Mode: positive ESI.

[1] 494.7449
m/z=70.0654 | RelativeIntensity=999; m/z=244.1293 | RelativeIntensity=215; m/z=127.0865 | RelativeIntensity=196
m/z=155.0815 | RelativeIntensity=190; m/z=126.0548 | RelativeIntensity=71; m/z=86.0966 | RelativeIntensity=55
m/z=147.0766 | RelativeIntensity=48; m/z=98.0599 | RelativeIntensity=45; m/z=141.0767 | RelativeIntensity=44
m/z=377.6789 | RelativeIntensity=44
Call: Fragments with one fitting formula: 155.0815 C7H11N2O2+, 127.0865 C6H11N2O+, 126.0548 C6H8NO2+, 86.0966 C5H12N+, 70.0654 C4H8N+. Often a marker: 70.0654 (proline immonium); isomers are possible. Formula: undetermined. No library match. Retention time: 1.6 min.

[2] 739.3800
m/z=70.0655 | RelativeIntensity=999 | assignment=C4H8N+; m/z=127.0866 | RelativeIntensity=125 | assignment=C6H11N2O+; m/z=84.0445 | RelativeIntensity=105 | assignment=C4H6NO+
m/z=115.0866 | RelativeIntensity=86 | assignment=C5H11N2O+; m/z=226.1187 | RelativeIntensity=85 | assignment=C10H16N3O3+; m/z=155.0816 | RelativeIntensity=79 | assignment=C7H11N2O2+
m/z=98.0601 | RelativeIntensity=69 | assignment=C5H8NO+; m/z=129.1022 | RelativeIntensity=62 | assignment=C6H13N2O+; m/z=126.0551 | RelativeIntensity=58 | assignment=C6H8NO2+
m/z=84.0809 | RelativeIntensity=48 | assignment=C5H10N+
Call: Best ion formula, uncertain: C41H51N6O7+. (p = 0.63). Retention time: 2.4 min.

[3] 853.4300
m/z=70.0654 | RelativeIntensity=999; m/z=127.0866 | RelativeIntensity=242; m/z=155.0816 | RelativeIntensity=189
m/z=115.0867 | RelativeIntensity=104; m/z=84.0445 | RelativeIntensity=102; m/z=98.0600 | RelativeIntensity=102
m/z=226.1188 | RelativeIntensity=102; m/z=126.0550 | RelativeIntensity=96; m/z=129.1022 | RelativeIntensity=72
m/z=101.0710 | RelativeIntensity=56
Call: Fragments with one fitting formula: 155.0816 C7H11N2O2+, 129.1022 C6H13N2O+, 127.0866 C6H11N2O+, 126.0550 C6H8NO2+, 115.0867 C5H11N2O+, 101.0710 C4H9N2O+, 98.0600 C5H8NO+, 84.0445 C4H6NO+, 70.0654 C4H8N+. Often a marker: 70.0654 (proline immonium); isomers are possible. Formula: undetermined. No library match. Retention time: 2.5 min.

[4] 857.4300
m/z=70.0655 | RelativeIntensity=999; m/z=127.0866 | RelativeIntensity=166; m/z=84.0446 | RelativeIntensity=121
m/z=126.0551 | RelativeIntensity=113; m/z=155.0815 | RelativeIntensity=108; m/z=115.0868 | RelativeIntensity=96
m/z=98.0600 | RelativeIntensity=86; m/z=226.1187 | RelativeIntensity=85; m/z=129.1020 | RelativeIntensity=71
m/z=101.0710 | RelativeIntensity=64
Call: Fragments with one fitting formula: 155.0815 C7H11N2O2+, 127.0866 C6H11N2O+, 126.0551 C6H8NO2+, 115.0868 C5H11N2O+, 101.0710 C4H9N2O+, 98.0600 C5H8NO+, 84.0446 C4H6NO+, 70.0655 C4H8N+. Often a marker: 70.0655 (proline immonium); isomers are possible. Formula: undetermined. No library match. Retention time: 2.5 min.

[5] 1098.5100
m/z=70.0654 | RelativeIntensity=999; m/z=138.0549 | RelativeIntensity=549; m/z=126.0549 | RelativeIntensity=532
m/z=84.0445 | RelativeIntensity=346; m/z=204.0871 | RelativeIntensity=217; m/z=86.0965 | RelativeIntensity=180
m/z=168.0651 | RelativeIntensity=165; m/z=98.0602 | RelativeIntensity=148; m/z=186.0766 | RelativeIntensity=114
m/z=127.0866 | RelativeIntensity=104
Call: Fragments with one fitting formula: 138.0549 C7H8NO2+, 127.0866 C6H11N2O+, 126.0549 C6H8NO2+, 98.0602 C5H8NO+, 86.0965 C5H12N+, 84.0445 C4H6NO+, 70.0654 C4H8N+. Often a marker: 86.0965 (leucine or isoleucine immonium), 84.0445 (glutamate or glutamine fragment), 70.0654 (proline immonium); isomers are possible. Formula: undetermined. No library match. Retention time: 2.6 min.

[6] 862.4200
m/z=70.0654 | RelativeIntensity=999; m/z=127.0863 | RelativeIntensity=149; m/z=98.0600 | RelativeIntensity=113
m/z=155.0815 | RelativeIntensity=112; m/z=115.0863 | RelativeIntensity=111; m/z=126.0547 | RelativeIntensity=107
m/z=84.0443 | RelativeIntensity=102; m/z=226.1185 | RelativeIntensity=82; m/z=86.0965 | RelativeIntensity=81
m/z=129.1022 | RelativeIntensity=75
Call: Fragments with one fitting formula: 155.0815 C7H11N2O2+, 129.1022 C6H13N2O+, 115.0863 C5H11N2O+, 98.0600 C5H8NO+, 86.0965 C5H12N+, 84.0443 C4H6NO+, 70.0654 C4H8N+. Often a marker: 70.0654 (proline immonium); isomers are possible. Formula: undetermined. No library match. Retention time: 2.9 min.

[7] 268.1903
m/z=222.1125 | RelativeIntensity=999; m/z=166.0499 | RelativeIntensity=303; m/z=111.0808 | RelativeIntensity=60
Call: Best ion formula, uncertain: C15H26NO3+. Some main peaks are unassigned, so the spectrum may be mixed. Retention time: 3.7 min.

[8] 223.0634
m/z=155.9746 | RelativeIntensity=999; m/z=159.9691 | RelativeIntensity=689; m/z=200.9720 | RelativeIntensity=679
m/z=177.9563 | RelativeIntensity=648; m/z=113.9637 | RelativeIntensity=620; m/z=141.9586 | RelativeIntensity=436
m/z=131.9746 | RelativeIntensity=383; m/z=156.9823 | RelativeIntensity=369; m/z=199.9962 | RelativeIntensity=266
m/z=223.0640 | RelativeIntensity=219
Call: Reads as inorganic or metal-containing ion. (p = 0.80). Retention time: 4.6 min.

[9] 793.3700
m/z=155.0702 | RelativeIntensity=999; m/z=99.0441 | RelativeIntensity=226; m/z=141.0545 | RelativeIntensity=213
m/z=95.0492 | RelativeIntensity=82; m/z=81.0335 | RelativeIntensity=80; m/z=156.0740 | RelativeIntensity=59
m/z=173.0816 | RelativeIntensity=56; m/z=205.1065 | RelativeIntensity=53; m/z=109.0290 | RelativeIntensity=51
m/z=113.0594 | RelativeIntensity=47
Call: Fragments with one fitting formula: 155.0702 C8H11O3+, 141.0545 C7H9O3+, 109.0290 C6H5O2+, 99.0441 C5H7O2+, 95.0492 C6H7O+, 81.0335 C5H5O+. Formula: undetermined. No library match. Retention time: 5.2 min.

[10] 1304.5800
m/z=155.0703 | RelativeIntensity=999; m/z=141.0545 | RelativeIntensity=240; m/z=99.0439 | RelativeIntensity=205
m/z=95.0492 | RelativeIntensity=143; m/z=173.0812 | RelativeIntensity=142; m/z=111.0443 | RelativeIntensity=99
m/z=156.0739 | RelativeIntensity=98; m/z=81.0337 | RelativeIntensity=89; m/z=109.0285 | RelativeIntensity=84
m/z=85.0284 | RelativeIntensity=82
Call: Fragments with one fitting formula: 155.0703 C8H11O3+, 141.0545 C7H9O3+, 111.0443 C6H7O2+, 109.0285 C6H5O2+, 99.0439 C5H7O2+, 95.0492 C6H7O+, 85.0284 C4H5O2+, 81.0337 C5H5O+. Formula: undetermined. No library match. Retention time: 5.4 min.

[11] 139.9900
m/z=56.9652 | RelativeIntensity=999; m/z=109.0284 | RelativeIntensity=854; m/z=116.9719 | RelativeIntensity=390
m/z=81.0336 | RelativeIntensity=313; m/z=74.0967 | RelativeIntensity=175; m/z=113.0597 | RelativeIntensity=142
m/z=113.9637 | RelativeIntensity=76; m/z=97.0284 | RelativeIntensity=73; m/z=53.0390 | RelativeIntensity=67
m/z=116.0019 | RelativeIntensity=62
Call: Formula: undetermined. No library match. Retention time: 5.9 min.

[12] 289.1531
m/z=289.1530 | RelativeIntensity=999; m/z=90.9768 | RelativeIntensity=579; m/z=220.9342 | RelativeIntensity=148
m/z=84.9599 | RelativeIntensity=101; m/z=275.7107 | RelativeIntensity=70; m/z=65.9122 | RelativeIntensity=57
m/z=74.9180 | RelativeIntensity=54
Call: Reads as inorganic or metal-containing ion. (p = 0.80). Retention time: 6.1 min.

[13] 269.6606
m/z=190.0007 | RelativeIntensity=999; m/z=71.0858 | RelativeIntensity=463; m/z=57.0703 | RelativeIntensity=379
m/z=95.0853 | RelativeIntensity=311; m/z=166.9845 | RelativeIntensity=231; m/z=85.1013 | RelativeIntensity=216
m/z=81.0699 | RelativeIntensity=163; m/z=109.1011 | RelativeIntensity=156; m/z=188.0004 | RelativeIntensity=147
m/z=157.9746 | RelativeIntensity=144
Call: Fragments with one fitting formula: 57.0703 C4H9+. Formula: undetermined. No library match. Retention time: 8.3 min.

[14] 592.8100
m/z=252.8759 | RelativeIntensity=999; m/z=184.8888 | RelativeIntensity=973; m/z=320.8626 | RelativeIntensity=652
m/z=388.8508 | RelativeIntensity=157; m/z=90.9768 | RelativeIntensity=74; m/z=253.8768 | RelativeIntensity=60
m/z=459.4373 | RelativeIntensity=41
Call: Reads as inorganic or metal-containing ion. (p = 0.80). Retention time: 11.8 min.

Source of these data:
Organism or sample type: Homo sapiens
MS platform: Q Exactive
Preparation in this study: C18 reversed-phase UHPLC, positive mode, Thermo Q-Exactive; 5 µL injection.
Sample: time: waking; method: C18 reversed-phase, positive mode, Q Exactive
Dataset: SEED - - part 1 Jan 2018
